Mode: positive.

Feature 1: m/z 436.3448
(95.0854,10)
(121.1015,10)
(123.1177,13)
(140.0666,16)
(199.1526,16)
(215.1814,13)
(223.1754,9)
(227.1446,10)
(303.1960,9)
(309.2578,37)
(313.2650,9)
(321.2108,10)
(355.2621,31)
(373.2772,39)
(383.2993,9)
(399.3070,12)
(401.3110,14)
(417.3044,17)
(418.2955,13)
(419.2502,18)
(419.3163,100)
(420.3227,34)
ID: Ion C26H46NO4+, likely [M+NH4]+ of C26H42O4; structure open. tR 8.2 min.
Peak assignments: 419.3163: C26H43O4+ (NH3 lost); 383.2993: C26H39O2+ (2 H2O + NH3 lost); 373.2772: C24H37O3+ (C2H9NO lost); 355.2621: C24H35O2+ (C2H11NO2 lost); 309.2578: C23H33+ (C3H13NO4 lost); 227.1446: C16H19O+; 215.1814: C16H23+; 123.1177: C9H15+; 121.1015: C9H13+; 95.0854: C7H11+
Possible structures for C26H42O4 [M+NH4]+ (probability): CCOC(=O)CCC(C)C1CCC2C3CCC4CC(O)CCC4(C)C3CC(=O)C12C (in silico), p=20%; CC(=O)OC1CCC2(C)C(CCC3C2CCC2(C)C(C(C)CCC(=O)O)CCC32)C1, p=3%; not listed, p=77%

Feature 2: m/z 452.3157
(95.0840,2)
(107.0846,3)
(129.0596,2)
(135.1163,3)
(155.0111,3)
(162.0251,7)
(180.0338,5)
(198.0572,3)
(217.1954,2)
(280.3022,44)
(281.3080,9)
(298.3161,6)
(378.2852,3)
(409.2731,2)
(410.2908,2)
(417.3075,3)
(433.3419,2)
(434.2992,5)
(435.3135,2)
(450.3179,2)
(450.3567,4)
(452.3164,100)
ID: Ion C22H47NO6P+, likely [M+H]+ of C22H46NO6P; structure open. tR 8.2 min.
Peak assignments: 452.3164: C22H47NO6P+ precursor; 409.2731: C20H42O6P+ (C2H5N lost); 280.3022: C19H38N+ (C3H9O6P lost); 155.0111: C3H8O5P+; 135.1163: C10H15+; 107.0846: C8H11+

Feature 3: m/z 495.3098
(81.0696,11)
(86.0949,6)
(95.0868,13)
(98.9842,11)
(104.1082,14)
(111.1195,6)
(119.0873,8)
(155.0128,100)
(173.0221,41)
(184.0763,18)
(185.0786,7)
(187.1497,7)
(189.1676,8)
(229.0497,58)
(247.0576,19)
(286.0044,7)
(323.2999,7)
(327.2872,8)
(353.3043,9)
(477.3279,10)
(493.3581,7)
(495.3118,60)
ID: Tentatively the lipid LPG O-18:2 (C24H47O8P, [M+H]+). tR 8.3 min.
Peak assignments: 495.3118: C24H48O8P+ precursor; 353.3043: C22H41O3+ (C2H7O5P lost); 187.1497: C14H19+; 173.0221: C3H10O6P+; 119.0873: C9H11+; 98.9842: H4O4P+; 95.0868: C7H11+; 81.0696: C6H9+

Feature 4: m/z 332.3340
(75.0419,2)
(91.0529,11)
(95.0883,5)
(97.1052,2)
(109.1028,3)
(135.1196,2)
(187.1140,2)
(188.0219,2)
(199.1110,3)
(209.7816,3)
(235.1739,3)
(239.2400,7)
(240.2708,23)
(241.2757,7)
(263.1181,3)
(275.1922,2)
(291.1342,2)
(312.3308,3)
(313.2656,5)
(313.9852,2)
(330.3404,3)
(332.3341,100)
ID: [M]+ of C23H42N; a weak lead is Benzyl-dimethyl-tetradecylammonium, CCCCCCCCCCCCCC[N+](C)(C)Cc1ccccc1 or something close to it. tR 8.3 min.

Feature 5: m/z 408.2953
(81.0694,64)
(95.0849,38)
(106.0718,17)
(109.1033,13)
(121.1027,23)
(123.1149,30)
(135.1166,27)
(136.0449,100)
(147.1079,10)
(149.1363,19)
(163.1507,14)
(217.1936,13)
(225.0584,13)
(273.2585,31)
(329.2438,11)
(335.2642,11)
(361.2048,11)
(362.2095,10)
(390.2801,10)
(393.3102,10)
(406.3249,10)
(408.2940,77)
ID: The ion is C24H42NO2S+. A better scan would help confirm this. tR 8.3 min.

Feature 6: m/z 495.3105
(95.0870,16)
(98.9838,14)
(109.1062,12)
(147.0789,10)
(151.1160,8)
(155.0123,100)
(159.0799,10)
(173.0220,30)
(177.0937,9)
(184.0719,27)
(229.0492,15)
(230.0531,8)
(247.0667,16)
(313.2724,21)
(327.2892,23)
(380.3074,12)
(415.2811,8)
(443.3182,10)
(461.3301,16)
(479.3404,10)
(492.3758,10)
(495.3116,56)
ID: Tentatively the lipid LPG O-18:2 (C24H47O8P, [M+H]+). A better scan would help confirm this. tR 8.3 min.
Peak assignments: 495.3116: C24H48O8P+ precursor; 415.2811: C19H44O7P+ (C5H4O lost); 327.2892: C20H39O3+ (C4H9O5P lost); 313.2724: C19H37O3+ (C5H11O5P lost); 173.0220: C3H10O6P+; 159.0799: C11H11O+; 98.9838: H4O4P+; 95.0870: C7H11+

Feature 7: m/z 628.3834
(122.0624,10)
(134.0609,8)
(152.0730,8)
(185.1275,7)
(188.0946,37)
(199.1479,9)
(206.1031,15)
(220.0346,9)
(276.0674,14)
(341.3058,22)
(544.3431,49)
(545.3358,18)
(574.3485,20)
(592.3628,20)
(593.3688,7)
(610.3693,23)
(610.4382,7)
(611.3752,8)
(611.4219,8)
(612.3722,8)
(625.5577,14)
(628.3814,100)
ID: Neutral losses: 2 H2O to 592.3628, 3 H2O to 574.3485. No formula scored well. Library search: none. tR 8.4 min.

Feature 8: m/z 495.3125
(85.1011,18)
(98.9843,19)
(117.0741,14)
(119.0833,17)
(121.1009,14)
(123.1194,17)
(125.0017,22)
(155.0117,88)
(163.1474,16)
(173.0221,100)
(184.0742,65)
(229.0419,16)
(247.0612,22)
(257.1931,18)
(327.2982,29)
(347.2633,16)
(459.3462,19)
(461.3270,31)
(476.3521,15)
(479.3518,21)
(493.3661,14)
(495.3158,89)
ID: Neutral losses: H2S to 461.3270. Small ions: 85.1011 C6H13+. No formula scored well. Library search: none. tR 8.4 min.

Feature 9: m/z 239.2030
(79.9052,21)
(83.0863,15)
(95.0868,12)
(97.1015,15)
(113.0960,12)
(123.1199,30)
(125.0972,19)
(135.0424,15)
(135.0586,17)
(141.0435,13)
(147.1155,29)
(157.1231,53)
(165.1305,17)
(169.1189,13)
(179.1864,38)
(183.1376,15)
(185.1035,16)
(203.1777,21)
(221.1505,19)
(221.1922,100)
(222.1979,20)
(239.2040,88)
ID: Tentative composition C15H27O2+. tR 8.2 min.

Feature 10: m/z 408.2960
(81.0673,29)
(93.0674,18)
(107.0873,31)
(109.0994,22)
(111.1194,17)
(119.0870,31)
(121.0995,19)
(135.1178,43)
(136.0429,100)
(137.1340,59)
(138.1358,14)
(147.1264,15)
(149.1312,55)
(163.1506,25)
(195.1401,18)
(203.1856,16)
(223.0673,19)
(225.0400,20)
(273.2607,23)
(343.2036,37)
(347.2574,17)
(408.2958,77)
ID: The ion is C24H42NO2S+. A better scan would help confirm this. tR 8.3 min.

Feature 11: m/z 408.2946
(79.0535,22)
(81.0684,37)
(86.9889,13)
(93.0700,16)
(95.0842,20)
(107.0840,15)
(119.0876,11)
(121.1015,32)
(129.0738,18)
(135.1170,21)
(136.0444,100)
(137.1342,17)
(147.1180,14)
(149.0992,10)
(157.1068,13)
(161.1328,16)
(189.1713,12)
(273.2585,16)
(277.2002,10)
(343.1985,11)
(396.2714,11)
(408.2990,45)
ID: Ion C24H42NO2S+, likely [M+H]+ of C24H41NO2S; structure open. A better scan would help confirm this. tR 8.3 min.
Peak assignments: 408.2990: C24H42NO2S+ precursor; 277.2002: C18H29S+ (C6H13NO2 lost); 273.2585: C20H33+ (C4H9NO2S lost); 161.1328: C12H17+; 149.0992: C7H17OS+; 147.1180: C11H15+; 137.1342: C10H17+; 136.0444: C4H10NO2S+; 135.1170: C10H15+; 129.0738: C7H13S+; 121.1015: C9H13+; 93.0700: C7H9+; 86.9889: C3H3OS+; 79.0535: C6H7+
Possible structures for C24H41NO2S [M+H]+ (probability): COC(=O)C(N)CSCC=C(C)CCC=C(C)CCC=C(C)CCC=C(C)C, p=26%; COC(=O)C(CS)NCC=C(C)CCC=C(C)CCC=C(C)CCC=C(C)C, p=4%; COC(=O)C(N)CSC(C=C(C)CCC=C(C)C)CC=C(C)CCC=C(C)C, p=3%; not listed, p=67%

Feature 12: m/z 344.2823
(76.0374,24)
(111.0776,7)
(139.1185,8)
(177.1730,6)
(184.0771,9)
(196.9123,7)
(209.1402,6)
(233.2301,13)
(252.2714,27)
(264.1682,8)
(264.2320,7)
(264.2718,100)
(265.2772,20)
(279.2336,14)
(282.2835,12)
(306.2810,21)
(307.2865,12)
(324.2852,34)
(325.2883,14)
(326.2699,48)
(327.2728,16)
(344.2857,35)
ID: Tentative composition C19H38NO4+. tR 8.3 min.
Peak assignments: 326.2699: C19H36NO3+ (H2O lost); 279.2336: C18H31O2+ (CH7NO2 lost); 264.2718: C18H34N+ (CH4O4 lost); 264.2320: C17H30NO+ (C2H8O3 lost); 252.2714: C17H34N+ (C2H4O4 lost)

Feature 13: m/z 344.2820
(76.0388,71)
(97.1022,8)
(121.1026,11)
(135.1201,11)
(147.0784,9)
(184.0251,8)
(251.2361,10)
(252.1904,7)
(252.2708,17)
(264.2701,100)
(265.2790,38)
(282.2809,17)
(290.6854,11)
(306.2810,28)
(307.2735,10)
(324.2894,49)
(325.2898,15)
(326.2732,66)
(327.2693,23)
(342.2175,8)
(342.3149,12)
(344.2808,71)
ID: The ion is C19H38NO4+. A better scan would help confirm this. tR 8.3 min.
Peak assignments: 344.2808: C19H38NO4+ precursor; 326.2732: C19H36NO3+ (H2O lost); 282.2809: C18H36NO+ (CH2O3 lost); 264.2701: C18H34N+ (CH4O4 lost); 252.2708: C17H34N+ (C2H4O4 lost); 251.2361: C17H31O+ (C2H7NO3 lost); 121.1026: C9H13+; 97.1022: C7H13+; 76.0388: C2H6NO2+

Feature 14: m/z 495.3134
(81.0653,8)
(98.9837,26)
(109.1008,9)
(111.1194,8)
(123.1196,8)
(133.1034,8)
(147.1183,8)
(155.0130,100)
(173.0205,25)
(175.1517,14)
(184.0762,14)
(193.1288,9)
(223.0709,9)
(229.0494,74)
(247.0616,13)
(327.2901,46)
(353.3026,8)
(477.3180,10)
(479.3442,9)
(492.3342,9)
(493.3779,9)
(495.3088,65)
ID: Tentatively the lipid LPG O-18:2 (C24H47O8P, [M+H]+). A better scan would help confirm this. tR 8.2 min.
Peak assignments: 495.3088: C24H48O8P+ precursor; 327.2901: C20H39O3+ (C4H9O5P lost); 173.0205: C3H10O6P+; 147.1183: C11H15+; 109.1008: C8H13+; 98.9837: H4O4P+

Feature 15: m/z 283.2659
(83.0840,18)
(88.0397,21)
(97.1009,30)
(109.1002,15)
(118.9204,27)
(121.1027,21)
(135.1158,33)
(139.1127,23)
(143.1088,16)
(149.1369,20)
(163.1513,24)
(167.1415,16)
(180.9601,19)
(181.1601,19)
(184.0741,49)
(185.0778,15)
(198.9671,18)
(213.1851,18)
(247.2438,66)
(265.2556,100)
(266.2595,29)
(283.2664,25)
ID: Neutral losses: H2O to 265.2556, 2 H2O to 247.2438. No formula scored well. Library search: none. tR 8.4 min.

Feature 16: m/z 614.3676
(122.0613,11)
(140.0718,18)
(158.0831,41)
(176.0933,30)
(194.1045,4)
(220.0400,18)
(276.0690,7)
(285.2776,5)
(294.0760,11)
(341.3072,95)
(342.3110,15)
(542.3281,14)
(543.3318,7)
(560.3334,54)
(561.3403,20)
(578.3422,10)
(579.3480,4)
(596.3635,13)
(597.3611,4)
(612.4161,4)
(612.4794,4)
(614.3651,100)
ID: Neutral losses: 3 H2O to 560.3334. Ranked ion formulas (unconfirmed): C30H52N3O10+, score 0.08. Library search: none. tR 8.3 min.

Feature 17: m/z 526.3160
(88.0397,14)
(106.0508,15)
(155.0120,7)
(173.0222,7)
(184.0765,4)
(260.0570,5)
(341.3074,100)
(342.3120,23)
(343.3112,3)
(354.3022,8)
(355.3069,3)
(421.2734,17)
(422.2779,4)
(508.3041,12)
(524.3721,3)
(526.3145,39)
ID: Likely the lipid LPS 18:0 (C24H48NO9P, [M+H]+). tR 8.2 min.
Peak assignments: 526.3145: C24H49NO9P+ precursor; 508.3041: C24H47NO8P+ (H2O lost); 421.2734: C21H42O6P+ (C3H7NO3 lost); 354.3022: C21H40NO3+ (C3H9O6P lost); 341.3074: C21H41O3+ (C3H8NO6P lost); 184.0765: C12H10NO+; 173.0222: C3H10O6P+; 106.0508: C3H8NO3+; 88.0397: C3H6NO2+

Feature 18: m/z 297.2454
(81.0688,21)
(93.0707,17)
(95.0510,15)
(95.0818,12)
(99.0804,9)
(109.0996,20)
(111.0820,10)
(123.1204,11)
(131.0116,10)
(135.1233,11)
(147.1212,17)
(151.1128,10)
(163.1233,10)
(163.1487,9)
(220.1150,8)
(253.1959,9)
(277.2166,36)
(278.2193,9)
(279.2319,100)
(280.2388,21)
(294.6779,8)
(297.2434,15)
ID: Tentative composition C18H33O3+. tR 8.2 min.
Peak assignments: 297.2434: C18H33O3+ precursor; 279.2319: C18H31O2+ (H2O lost); 163.1487: C12H19+ (C6H14O3 lost); 151.1128: C10H15O+ (C8H18O2 lost); 111.0820: C7H11O+ (C11H22O2 lost); 99.0804: C6H11O+ (C12H22O2 lost); 93.0707: C7H9+; 81.0688: C6H9+

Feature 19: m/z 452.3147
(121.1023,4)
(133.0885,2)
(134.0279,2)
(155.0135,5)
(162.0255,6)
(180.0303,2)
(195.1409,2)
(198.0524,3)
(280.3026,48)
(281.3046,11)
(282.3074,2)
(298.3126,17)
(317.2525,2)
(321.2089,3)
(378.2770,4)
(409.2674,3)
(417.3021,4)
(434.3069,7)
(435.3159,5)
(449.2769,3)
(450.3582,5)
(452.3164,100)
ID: Likely the lipid LPE O-17:1 (C22H46NO6P, [M+H]+). tR 8.2 min.
Peak assignments: 452.3164: C22H47NO6P+ precursor; 434.3069: C22H45NO5P+ (H2O lost); 378.2770: C19H41NO4P+ (C3H6O2 lost); 298.3126: C19H40NO+ (C3H7O5P lost); 280.3026: C19H38N+ (C3H9O6P lost); 198.0524: C5H13NO5P+; 121.1023: C9H13+

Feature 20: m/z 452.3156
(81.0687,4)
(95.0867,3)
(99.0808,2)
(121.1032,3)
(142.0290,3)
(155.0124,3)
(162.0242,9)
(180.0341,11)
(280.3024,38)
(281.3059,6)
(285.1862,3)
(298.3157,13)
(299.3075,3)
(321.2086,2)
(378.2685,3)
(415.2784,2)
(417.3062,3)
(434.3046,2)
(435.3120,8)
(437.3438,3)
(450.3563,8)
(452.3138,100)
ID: Ion C22H47NO6P+, likely [M+H]+ of C22H46NO6P; structure open. tR 8.2 min.
Peak assignments: 452.3138: C22H47NO6P+ precursor; 434.3046: C22H45NO5P+ (H2O lost); 285.1862: C12H30O5P+ (C10H17NO lost); 280.3024: C19H38N+ (C3H9O6P lost); 121.1032: C9H13+; 99.0808: C6H11O+; 95.0867: C7H11+

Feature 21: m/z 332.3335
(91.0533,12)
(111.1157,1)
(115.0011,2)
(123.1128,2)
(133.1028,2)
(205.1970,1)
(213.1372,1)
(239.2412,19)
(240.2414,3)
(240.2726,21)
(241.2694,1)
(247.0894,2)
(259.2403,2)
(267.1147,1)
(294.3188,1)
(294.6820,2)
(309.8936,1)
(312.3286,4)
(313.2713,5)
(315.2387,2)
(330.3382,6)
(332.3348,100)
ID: The ion is C23H42N+. A better scan would help confirm this. tR 8.4 min.

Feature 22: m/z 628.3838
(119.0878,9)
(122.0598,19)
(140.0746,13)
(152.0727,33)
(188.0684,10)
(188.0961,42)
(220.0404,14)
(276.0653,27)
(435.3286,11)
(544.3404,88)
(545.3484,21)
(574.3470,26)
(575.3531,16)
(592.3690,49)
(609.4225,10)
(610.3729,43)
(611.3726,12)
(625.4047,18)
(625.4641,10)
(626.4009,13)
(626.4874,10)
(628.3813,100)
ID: Neutral losses: H2O to 610.3729. Ranked ion formulas (unconfirmed): C29H59NO11P+, score 0.52. The first would be C29H58NO11P as [M+H]+. If C29H59NO11P+: main product ions: 610.3729 C29H57NO10P+, 575.3531 C26H56O11P+, 545.3484 C25H54O10P+, 544.3404 C28H51NO7P+, 188.0684 C4H15NO5P+, 152.0727 C8H10NO2+, 122.0598 C7H8NO+. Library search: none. tR 8.3 min.

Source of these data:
Sample origin: Mus musculus
MS platform: maXis
Preparation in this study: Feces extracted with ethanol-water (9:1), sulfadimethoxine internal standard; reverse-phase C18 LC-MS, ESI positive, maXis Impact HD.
Time: 11 months
Strain: C57Bl/6
Method: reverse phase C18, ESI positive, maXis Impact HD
Genotype: Cd8a knockout
Material: feces
Antibiotics: none
Treatment: high-fat diet
Extract: ethanol-water (9:1)
Health: NASH, HCC, CD8KO
Data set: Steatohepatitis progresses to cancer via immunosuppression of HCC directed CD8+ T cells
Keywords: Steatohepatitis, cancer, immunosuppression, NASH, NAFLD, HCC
